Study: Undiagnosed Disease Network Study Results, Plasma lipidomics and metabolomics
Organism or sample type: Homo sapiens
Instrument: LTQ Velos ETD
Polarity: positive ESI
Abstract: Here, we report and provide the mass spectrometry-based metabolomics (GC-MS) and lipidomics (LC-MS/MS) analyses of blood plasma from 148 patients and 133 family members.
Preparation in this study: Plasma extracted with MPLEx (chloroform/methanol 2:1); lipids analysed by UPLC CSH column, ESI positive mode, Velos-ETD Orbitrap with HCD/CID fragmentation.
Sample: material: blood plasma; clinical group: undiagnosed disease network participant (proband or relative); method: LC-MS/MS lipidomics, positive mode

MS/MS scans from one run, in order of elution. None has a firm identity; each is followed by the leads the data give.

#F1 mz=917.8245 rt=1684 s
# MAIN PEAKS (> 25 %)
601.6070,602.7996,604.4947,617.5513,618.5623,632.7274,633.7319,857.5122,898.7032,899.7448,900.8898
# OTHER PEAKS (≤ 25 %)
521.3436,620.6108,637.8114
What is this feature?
Tentative composition C57H109N2O6+. A better scan would help confirm this.

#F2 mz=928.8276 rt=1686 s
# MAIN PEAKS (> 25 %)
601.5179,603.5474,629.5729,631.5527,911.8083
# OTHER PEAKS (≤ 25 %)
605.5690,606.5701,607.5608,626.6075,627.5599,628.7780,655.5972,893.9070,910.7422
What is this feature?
The ion is C59H110NO6+. A better scan would help confirm this.
Peaks:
- 601.5179: C39H69O4+
- 629.5729: C38H77O6+
- 631.5527: C40H73NO4+•
- 911.8083: C59H107O6+ (loss of NH3)

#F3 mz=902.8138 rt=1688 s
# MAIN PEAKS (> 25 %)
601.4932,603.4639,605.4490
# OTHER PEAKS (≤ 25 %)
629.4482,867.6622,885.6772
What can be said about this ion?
The ion is C57H108NO6+. A better scan would help confirm this. Much of the strong signal is not assigned to this ion.

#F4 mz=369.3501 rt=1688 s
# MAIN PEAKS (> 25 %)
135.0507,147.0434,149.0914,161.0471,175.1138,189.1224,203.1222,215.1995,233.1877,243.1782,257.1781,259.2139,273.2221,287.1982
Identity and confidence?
The ion is C27H45+. A better scan would help confirm this. Much of the strong signal is not assigned to this ion.

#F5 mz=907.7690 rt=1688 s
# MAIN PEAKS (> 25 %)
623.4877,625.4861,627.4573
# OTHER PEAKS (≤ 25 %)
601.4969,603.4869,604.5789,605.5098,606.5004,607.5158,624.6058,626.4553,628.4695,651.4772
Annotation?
The ion is C57H104NaO6+. A better scan would help confirm this.

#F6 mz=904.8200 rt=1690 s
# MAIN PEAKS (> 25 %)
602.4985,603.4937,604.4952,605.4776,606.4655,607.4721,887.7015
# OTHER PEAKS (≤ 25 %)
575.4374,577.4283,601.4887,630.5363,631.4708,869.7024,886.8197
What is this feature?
Tentative composition C57H108NO6+. What was isolated is the M+2 isotope of that ion.

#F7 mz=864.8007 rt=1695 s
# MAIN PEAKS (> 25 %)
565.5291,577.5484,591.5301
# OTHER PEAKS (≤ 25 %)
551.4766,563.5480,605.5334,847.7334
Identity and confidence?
Tentative composition C54H106NO6+. A better scan would help confirm this.

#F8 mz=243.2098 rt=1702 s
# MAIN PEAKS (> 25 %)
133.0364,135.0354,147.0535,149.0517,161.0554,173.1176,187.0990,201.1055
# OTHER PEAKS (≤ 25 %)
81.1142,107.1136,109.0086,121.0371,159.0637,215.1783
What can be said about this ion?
The ion is C18H27+. A better scan would help confirm this. Much of the strong signal is not assigned to this ion.

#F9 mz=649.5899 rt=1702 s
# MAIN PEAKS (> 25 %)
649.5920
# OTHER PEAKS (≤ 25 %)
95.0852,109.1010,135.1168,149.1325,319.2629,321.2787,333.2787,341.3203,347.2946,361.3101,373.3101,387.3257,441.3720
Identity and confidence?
Tentative composition C45H77O2+.
Peaks:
- 95.0852: C7H11+
- 109.1010: C8H13+
- 135.1168: C10H15+
- 149.1325: C11H17+
- 319.2629: C21H35O2+
- 321.2787: C21H37O2+
- 333.2787: C22H37O2+
- 341.3203: C25H41+
- 347.2946: C23H39O2+
- 361.3101: C24H41O2+
- 373.3101: C25H41O2+
- 387.3257: C26H43O2+
- 441.3720: C30H49O2+
- 649.5920: C45H77O2+ precursor

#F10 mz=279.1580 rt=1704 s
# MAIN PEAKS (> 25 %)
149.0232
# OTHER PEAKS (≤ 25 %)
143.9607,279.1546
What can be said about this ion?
Tentatively Dibutyl phthalate, CCCCOC(=O)c1ccccc1C(=O)OCCCC or a related isomer (C16H22O4, [M+H]+). Class: Benzene and substituted derivatives.
Peaks:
- 149.0232: C8H5O3+ (loss of C8H18O)
Chance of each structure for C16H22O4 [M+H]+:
- Dibutyl phthalate, CCCCOC(=O)c1ccccc1C(=O)OCCCC: 52%
- Diisobutyl phthalate, CC(C)COC(=O)c1ccccc1C(=O)OCC(C)C: 7%
- MEHP, CCCCC(CC)COC(=O)c1ccccc1C(=O)O: 5%
- other: 36%

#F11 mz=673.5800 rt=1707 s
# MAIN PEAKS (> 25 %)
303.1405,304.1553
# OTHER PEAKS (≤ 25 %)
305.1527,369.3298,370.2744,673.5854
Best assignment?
Tentative composition C45H76NaO2+. What was isolated is the M+2 isotope of that ion.

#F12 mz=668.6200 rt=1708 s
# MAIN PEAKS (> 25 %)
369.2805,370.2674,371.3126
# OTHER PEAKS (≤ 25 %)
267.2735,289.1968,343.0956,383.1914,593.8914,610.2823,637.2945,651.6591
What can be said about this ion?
Tentative composition C41H82NO5+. A better scan would help confirm this. Much of the strong signal is not assigned to this ion.

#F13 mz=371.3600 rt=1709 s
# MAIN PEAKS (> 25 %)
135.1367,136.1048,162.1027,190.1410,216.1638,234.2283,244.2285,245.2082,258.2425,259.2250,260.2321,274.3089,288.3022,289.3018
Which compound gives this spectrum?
By mass alone: 162.1027 C9H12N3+. No confident formula. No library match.

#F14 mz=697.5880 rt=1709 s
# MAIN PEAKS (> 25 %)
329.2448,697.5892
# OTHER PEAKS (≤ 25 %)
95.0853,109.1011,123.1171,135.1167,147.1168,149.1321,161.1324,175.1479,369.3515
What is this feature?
C47H78NaO2+; most likely C47H78O2 as [M+Na]+. No structure assigned. Class: Steroids and steroid derivatives.
Peaks:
- 147.1168: C11H15+
- 161.1324: C12H17+
- 329.2448: C20H34NaO2+
- 369.3515: C27H45+
- 697.5892: C47H78NaO2+ precursor

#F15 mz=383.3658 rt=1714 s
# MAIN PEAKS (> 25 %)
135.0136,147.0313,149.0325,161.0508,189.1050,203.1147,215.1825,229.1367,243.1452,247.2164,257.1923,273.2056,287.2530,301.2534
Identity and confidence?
The ion is C28H47+. A better scan would help confirm this. Much of the strong signal is not assigned to this ion.

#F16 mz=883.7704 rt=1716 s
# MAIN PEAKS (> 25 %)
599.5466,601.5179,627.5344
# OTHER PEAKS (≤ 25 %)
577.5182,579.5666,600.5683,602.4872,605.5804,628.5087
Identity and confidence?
Tentative composition C55H104NaO6+. A better scan would help confirm this.

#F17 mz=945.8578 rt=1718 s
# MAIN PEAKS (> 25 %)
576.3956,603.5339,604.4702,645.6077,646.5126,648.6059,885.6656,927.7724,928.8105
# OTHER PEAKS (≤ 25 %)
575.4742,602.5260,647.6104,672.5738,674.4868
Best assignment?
Tentative composition C59H113N2O6+. Another ion of the same compound would help confirm this.

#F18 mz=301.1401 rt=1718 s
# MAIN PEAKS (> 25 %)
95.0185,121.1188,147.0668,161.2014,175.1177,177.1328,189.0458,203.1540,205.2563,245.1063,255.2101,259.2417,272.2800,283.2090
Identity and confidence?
Tentative composition C16H22NaO4+. A better scan would help confirm this. Much of the strong signal is not assigned to this ion.

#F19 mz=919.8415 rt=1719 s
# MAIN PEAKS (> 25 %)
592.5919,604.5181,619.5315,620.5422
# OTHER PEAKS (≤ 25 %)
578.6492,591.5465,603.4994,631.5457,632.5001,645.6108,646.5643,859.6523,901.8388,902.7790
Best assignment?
Tentative composition C57H111N2O6+. Another ion of the same compound would help confirm this.

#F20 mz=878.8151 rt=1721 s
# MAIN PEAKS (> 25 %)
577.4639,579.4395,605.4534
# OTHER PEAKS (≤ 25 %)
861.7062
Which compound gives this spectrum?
Tentative composition C55H108NO6+. Much of the strong signal is not assigned to this ion.

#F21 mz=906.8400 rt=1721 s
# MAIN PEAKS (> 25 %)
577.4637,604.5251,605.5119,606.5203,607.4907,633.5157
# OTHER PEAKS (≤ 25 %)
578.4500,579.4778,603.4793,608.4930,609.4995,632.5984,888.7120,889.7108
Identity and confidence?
Tentative composition C57H110NO6+.

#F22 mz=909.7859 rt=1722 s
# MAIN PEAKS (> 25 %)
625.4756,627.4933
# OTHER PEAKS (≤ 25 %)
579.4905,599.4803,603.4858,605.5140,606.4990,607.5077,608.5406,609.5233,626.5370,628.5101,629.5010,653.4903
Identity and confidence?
The ion is C57H106NaO6+. A better scan would help confirm this.

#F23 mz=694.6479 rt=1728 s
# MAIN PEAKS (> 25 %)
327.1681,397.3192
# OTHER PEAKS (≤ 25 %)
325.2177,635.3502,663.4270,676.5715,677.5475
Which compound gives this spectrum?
Tentative composition C47H84NO2+. A better scan would help confirm this. Much of the strong signal is not assigned to this ion.

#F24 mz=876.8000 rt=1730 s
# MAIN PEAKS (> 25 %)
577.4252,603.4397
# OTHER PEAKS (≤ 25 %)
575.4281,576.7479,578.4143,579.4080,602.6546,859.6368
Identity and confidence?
Tentative composition C55H106NO6+. Much of the strong signal is not assigned to this ion.

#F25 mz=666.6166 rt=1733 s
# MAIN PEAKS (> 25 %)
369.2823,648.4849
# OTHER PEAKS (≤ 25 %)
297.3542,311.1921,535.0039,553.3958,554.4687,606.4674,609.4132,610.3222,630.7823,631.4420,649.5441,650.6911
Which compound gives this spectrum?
Tentative composition C45H80NO2+. A better scan would help confirm this.

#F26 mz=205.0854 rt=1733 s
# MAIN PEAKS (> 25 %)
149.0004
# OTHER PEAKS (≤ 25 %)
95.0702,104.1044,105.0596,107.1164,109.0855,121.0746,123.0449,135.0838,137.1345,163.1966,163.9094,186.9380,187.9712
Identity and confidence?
The ion is C12H13O3+. A better scan would help confirm this. Much of the strong signal is not assigned to this ion.

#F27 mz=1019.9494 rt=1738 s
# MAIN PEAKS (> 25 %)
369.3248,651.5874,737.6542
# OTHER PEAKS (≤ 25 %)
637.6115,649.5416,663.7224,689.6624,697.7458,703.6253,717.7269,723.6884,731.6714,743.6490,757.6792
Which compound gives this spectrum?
Tentative composition C72H123O2+. A better scan would help confirm this. Much of the strong signal is not assigned to this ion.

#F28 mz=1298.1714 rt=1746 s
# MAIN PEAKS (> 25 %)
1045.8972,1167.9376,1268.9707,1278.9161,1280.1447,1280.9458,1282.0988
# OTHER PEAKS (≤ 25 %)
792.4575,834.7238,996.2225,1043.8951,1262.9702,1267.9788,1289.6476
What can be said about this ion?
Tentative composition C90H153O4+. Another ion of the same compound would help confirm this.

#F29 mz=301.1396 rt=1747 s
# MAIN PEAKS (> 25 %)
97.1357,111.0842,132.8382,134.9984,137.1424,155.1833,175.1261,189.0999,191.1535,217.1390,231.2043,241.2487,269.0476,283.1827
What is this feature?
Tentative composition C16H22NaO4+. A better scan would help confirm this. Much of the strong signal is not assigned to this ion.
